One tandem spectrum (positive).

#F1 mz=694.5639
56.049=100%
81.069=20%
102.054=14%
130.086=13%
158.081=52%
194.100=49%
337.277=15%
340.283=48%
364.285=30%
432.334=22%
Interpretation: Low-mass fragments fit 158.081 C7H12NO3+, 130.086 C6H12NO2+, 102.054 C4H8NO2+, 81.069 C6H9+, 56.049 C3H6N+. Observed at 11.6 min.

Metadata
Organism or sample type: Aspergillus christenseniae
Acquired on: 6545 Q-TOF LC/MS
Setting: agar plate screening
Strain: IBT 22043
Medium: malt extract autolysate agar (Oxoid)
Data set: Production of fungal quinones - problems and prospects MS data
Keywords: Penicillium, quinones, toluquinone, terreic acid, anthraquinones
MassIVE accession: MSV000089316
